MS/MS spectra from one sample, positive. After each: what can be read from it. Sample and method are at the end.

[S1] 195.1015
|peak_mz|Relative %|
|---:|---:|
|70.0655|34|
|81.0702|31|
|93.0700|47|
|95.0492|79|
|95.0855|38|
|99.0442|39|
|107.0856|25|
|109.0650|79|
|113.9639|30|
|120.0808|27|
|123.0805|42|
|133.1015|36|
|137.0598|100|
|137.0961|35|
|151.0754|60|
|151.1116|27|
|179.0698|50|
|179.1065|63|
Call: Precursor loses CO2 to 151.1116. Low-mass fragments fit 120.0808 C8H10N+, 107.0856 C8H11+, 95.0855 C7H11+, 93.0700 C7H9+, 81.0702 C6H9+, 70.0655 C4H8N+. Often a marker: 120.0808 (phenylalanine immonium), 70.0655 (proline immonium); isomers are possible. Formula: undetermined. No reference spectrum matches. Elutes at 68 s.

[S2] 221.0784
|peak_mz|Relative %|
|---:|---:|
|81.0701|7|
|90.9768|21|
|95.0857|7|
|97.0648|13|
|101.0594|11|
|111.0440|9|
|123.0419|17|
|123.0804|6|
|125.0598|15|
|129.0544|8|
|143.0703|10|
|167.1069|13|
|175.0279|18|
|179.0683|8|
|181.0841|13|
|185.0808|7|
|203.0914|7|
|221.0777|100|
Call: Precursor loses C2H2O to 179.0683. Low-mass fragments fit 95.0857 C7H11+, 81.0701 C6H9+. Formula: undetermined. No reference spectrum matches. Elutes at 68 s.

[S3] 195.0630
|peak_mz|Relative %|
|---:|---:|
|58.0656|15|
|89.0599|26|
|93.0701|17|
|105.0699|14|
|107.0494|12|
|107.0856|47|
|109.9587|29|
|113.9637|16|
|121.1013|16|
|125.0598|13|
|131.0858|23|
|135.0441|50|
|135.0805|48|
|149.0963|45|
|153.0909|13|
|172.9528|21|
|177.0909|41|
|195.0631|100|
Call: Tentative composition C8H12NaO4+. A better scan would help confirm this. Elutes at 70 s.

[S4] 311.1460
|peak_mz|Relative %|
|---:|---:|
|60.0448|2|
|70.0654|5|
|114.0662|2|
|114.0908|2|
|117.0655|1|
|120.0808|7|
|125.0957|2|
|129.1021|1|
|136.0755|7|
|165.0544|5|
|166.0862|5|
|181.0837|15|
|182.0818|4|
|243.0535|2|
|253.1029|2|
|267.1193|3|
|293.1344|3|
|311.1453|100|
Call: Precursor loses H2O to 293.1344. Low-mass fragments fit 120.0808 C8H10N+, 117.0655 C4H9N2O2+, 70.0654 C4H8N+, 60.0448 C2H6NO+. Often a marker: 120.0808 (phenylalanine immonium), 70.0654 (proline immonium); isomers are possible. Candidate ion formulas, none certain: C12H19N6O4+ 0.40. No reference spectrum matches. Elutes at 70 s.

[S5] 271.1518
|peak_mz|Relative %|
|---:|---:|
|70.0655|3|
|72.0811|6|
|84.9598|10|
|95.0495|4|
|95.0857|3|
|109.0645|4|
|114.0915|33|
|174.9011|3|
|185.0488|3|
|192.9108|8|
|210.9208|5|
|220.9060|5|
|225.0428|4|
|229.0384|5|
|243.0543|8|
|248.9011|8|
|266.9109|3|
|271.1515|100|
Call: Tentative composition C12H24NaO5+. A better scan would help confirm this. Elutes at 70 s.

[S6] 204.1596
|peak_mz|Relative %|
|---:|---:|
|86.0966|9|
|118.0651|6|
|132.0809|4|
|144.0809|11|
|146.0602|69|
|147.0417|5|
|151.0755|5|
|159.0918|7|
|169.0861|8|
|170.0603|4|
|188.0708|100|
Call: The ion is C10H22NO3+. A better scan would help confirm this. Much of the strong signal is not assigned to this ion. Elutes at 71 s.

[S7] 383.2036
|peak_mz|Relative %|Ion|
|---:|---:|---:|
|70.0655|6||
|85.0286|2||
|97.0285|8|C5H5O2+|
|115.0390|4|C5H7O3+|
|140.0685|5||
|157.0498|16|C7H9O4+|
|181.0837|24|C8H14NaO3+|
|185.0420|2||
|217.0707|4|C9H13O6+|
|220.0701|5||
|221.0785|2||
|225.1101|100|C10H18NaO4+|
Call: Tentative composition C18H32NaO7+. This spectrum alone may not be enough to confirm it. Elutes at 73 s.

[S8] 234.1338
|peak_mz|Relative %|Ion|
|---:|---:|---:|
|72.0812|100|C4H10N+|
|73.0845|44||
|74.0605|26|C3H8NO+|
|81.0701|18|C6H9+|
|84.9599|18||
|93.0701|13|C7H9+|
|95.0493|28|C6H7O+|
|95.0856|13|C7H11+|
|99.0442|19|C5H7O2+|
|109.0650|14|C7H9O+|
|135.0805|18||
|153.0911|48|C9H13O2+|
|155.0704|15|C8H11O3+|
|163.0756|12|C10H11O2+|
|181.0864|52|C10H13O3+|
|181.1227|21||
|199.0966|72|C10H15O4+|
|210.9516|26||
Call: Ion C10H20NO5+, likely [M+H]+ of C10H19NO5; structure open. A better scan would help confirm this. Elutes at 74 s.
Ranked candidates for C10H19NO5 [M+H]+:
0.43 Hopantenic acid, CC(C)(CO)C(O)C(=O)NCCCC(=O)O
0.04 CC(O)C(C)(C)C(O)C(=O)NCCC(=O)O
0.03 CC(O)C(NC(=O)CCCCCO)C(=O)O (in silico)
0.50 not listed

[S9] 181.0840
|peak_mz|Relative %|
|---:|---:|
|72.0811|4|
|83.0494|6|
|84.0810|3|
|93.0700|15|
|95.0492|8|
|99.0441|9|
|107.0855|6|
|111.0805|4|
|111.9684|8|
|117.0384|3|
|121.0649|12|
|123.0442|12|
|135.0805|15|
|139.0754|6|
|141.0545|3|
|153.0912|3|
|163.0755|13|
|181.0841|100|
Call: Low-mass fragments fit 107.0855 C8H11+, 72.0811 C4H10N+. Formula: undetermined. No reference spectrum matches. Elutes at 74 s.

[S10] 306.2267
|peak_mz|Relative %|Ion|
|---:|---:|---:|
|70.0655|23||
|72.0812|9||
|84.0811|19||
|86.0968|10||
|95.0492|39|C6H7O+|
|99.0442|33|C5H7O2+|
|116.0707|24||
|130.0871|10||
|137.0598|100|C8H9O2+|
|141.0908|10|C8H13O2+|
|149.0964|25||
|153.0912|77|C9H13O2+|
|207.1388|28|C13H19O2+|
|209.1171|9||
|225.1483|33|C13H21O3+|
|253.1071|10||
|253.1431|32||
|271.1180|9||
Call: Tentative composition C15H32NO5+. A better scan would help confirm this. Elutes at 75 s.

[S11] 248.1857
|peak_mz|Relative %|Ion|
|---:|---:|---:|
|85.0650|57|C5H9O+|
|95.0494|13|C6H7O+|
|107.0856|21|C8H11+|
|109.0650|22|C7H9O+|
|111.0804|16|C7H11O+|
|121.1012|16||
|125.0960|28||
|135.0807|18||
|137.0600|15||
|141.0543|17||
|149.0962|22||
|153.0911|34|C9H13O2+|
|155.0703|14||
|167.1068|100|C10H15O2+|
|185.1175|36|C10H17O3+|
|195.1015|49||
|213.0774|13||
|213.1120|32||
Call: Ion C12H26NO4+, likely [M+NH4]+ of C12H22O4; structure open. Elutes at 75 s.

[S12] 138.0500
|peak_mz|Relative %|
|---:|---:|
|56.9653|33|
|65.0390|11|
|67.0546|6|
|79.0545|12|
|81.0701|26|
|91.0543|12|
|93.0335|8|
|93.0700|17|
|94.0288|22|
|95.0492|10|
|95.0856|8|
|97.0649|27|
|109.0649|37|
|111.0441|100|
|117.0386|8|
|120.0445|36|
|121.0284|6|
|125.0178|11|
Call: Low-mass fragments fit 93.0700 C7H9+, 91.0543 C7H7+, 79.0545 C6H7+, 67.0546 C5H7+, 65.0390 C5H5+. Formula: undetermined. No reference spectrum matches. Elutes at 76 s.

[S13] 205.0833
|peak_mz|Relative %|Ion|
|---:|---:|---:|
|72.0811|7||
|81.0702|5|C6H9+|
|86.0967|7||
|95.0855|5|C7H11+|
|109.0651|8|C7H9O+|
|123.0810|7||
|125.0598|5|C7H9O2+|
|127.0754|5|C7H11O2+|
|133.0650|7|C9H9O+|
|146.0603|23||
|147.0418|85|C7H8NaO2+|
|149.0236|9||
|151.0755|18|C9H11O2+|
|163.9403|7||
|169.0862|28|C9H13O3+|
|170.0889|7||
|188.0708|34||
|205.0839|100|C10H14NaO3+ precursor|
Call: Tentative composition C10H14NaO3+. Elutes at 78 s.

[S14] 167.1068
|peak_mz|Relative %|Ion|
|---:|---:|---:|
|79.0545|8|C6H7+|
|81.0701|12|C6H9+|
|84.9598|100||
|85.0649|17|C5H9O+|
|93.0699|8|C7H9+|
|95.0856|6|C7H11+|
|102.9703|24||
|107.0856|28|C8H11+|
|109.0648|39|C7H9O+|
|120.9809|14||
|121.1012|11||
|123.0805|12||
|124.0838|6||
|125.0961|13||
|131.0856|10|C10H11+|
|143.9968|7||
|149.0963|13||
|167.1068|19|C10H15O2+ precursor|
Call: Ion C10H15O2+, likely [M+H]+ of C10H14O2; structure open. Elutes at 79 s.

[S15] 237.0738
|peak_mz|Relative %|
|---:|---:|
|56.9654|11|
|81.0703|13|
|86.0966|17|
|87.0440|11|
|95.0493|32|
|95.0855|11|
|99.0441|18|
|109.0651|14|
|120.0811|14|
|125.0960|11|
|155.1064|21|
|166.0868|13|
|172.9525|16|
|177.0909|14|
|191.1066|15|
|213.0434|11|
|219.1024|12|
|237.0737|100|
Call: Low-mass fragments fit 95.0855 C7H11+, 87.0440 C4H7O2+, 86.0966 C5H12N+, 81.0703 C6H9+. Often a marker: 86.0966 (leucine or isoleucine immonium); isomers are possible. Formula: undetermined. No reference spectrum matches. Elutes at 80 s.

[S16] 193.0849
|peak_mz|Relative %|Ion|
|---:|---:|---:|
|56.9654|35||
|58.0656|23||
|93.0699|34|C7H9+|
|95.0492|25|C6H7O+|
|105.0700|36|C8H9+|
|107.9600|100||
|119.0857|37|C9H11+|
|133.0651|43|C9H9O+|
|133.1014|41||
|135.0442|60|C8H7O2+|
|135.0804|26||
|137.0605|32|C8H9O2+|
|138.0256|65||
|147.0804|37|C10H11O+|
|147.1169|24||
|151.9498|25||
|175.0757|23|C11H11O2+|
|193.0846|51|C11H13O3+ precursor|
Call: The ion is C11H13O3+. A better scan would help confirm this. Elutes at 80 s.

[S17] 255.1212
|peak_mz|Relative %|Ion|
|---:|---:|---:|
|81.0699|5|C6H9+|
|84.9597|7||
|93.0698|5|C7H9+|
|95.0491|8|C6H7O+|
|99.0442|9|C5H7O2+|
|109.0651|9|C7H9O+|
|123.0803|5||
|125.0596|6|C7H9O2+|
|149.0961|5||
|176.9381|5||
|204.9326|5||
|213.0431|7||
|223.0941|6|C10H16NaO4+|
|231.0536|7||
|232.9286|11||
|237.1109|15|C11H18NaO4+|
|250.9385|6||
|255.1200|100|C11H20NaO5+ precursor|
Call: Ion C11H20NaO5+, likely [M+Na]+ of C11H20O5; structure open. A better scan would help confirm this. Elutes at 81 s.

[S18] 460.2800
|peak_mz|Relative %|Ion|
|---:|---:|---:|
|86.0966|100|C5H12N+|
|87.0555|11|C3H7N2O+|
|120.0656|7|C4H10NO3+|
|130.0499|12|C5H8NO3+|
|140.0683|11|C5H8N4O+•|
|171.0769|3||
|199.0715|9|C8H11N2O4+|
|199.1807|42|C11H23N2O+|
|200.0553|3||
|216.0982|42|C8H14N3O4+|
|217.0822|33|C8H13N2O5+|
|227.1760|18|C12H23N2O2+|
|228.1355|3||
|234.1087|32|C8H16N3O5+|
|329.1825|3||
|341.2177|4||
|347.1956|2||
|442.2656|3||
Call: Tentative composition C20H38N5O7+. A better scan would help confirm this. Elutes at 82 s.

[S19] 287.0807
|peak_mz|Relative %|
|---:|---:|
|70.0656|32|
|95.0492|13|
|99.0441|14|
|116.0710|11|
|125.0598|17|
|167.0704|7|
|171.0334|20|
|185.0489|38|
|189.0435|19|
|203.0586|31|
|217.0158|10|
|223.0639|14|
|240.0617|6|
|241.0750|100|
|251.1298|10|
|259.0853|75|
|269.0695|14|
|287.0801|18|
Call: Reads as metal adduct ion. Elutes at 84 s.

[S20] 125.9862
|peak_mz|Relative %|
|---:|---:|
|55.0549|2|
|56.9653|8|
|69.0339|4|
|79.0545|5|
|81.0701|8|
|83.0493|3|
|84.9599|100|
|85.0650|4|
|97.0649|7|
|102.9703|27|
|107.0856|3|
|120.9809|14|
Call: Likely calcium adduct ion: CaC3H4NO2+. Elutes at 85 s.

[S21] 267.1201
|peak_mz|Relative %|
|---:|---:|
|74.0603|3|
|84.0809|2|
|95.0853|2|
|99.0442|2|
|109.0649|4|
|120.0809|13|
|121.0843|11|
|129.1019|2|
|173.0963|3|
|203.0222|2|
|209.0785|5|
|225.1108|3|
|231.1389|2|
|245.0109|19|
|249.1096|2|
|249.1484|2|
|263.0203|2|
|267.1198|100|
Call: Precursor loses H2O to 249.1096, C2H2O to 225.1108. Low-mass fragments fit 120.0809 C8H10N+, 95.0853 C7H11+, 84.0809 C5H10N+, 74.0603 C3H8NO+. Often a marker: 120.0809 (phenylalanine immonium); isomers are possible. Formula: undetermined. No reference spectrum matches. Elutes at 86 s.

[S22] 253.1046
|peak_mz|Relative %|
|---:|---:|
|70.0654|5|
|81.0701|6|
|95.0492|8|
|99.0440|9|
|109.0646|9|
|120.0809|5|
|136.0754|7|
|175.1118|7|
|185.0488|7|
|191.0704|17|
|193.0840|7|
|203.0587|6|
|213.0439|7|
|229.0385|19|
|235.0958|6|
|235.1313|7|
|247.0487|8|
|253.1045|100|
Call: Precursor loses C2H4O2 to 193.0840. Low-mass fragments fit 120.0809 C8H10N+, 81.0701 C6H9+, 70.0654 C4H8N+. Often a marker: 120.0809 (phenylalanine immonium), 70.0654 (proline immonium); isomers are possible. Formula: undetermined. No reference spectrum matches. Elutes at 88 s.

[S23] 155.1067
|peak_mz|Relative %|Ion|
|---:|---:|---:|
|67.0546|18|C5H7+|
|71.0495|29|C4H7O+|
|72.9374|34||
|81.0701|24|C6H9+|
|85.0649|16|C5H9O+|
|90.9478|16||
|93.0700|24|C7H9+|
|95.0492|30|C6H7O+|
|95.0856|50|C7H11+|
|97.0649|94|C6H9O+|
|99.0441|88|C5H7O2+|
|109.0649|29|C7H9O+|
|109.1013|26|C8H13+|
|111.0441|15|C6H7O2+|
|113.9637|74||
|131.9743|41||
|137.0962|27|C9H13O+|
|155.1068|100|C9H15O2+ precursor|
Call: Ion C9H15O2+, likely [M+H]+ of C9H14O2; structure open. Elutes at 89 s.

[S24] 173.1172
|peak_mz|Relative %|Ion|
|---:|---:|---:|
|56.9653|25||
|71.0495|21|C4H7O+|
|81.0701|50|C6H9+|
|93.0700|22|C7H9+|
|95.0856|42|C7H11+|
|97.0649|74|C6H9O+|
|99.0442|45|C5H7O2+|
|109.0649|74|C7H9O+|
|109.1012|20|C8H13+|
|122.0194|37||
|127.0754|46|C7H11O2+|
|130.0464|36||
|137.0598|91||
|137.0961|21|C9H13O+|
|138.0256|27||
|138.0435|22||
|150.0144|73||
|155.1068|100|C9H15O2+|
Call: Ion C9H17O3+, likely [M+H]+ of C9H16O3; structure open. Elutes at 89 s.

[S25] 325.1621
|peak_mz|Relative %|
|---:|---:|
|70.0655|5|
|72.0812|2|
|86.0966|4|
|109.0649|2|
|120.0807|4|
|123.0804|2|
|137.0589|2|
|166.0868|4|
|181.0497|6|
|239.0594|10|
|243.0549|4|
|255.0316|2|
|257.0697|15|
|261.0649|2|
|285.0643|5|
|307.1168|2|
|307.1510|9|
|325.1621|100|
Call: Precursor loses H2O to 307.1510. Low-mass fragments fit 120.0807 C8H10N+, 86.0966 C5H12N+, 72.0812 C4H10N+, 70.0655 C4H8N+. Often a marker: 120.0807 (phenylalanine immonium), 86.0966 (leucine or isoleucine immonium), 70.0655 (proline immonium); isomers are possible. Formula: undetermined. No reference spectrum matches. Elutes at 90 s.

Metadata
Organism or sample type: Homo sapiens
Mass spectrometer: Q Exactive
Material: vagina
Extract: ethanol-water (9:1)
Method: C18 positive ESI, Q Exactive
Clinical group: healthy
Project: Amerindians UrbanizationGradient
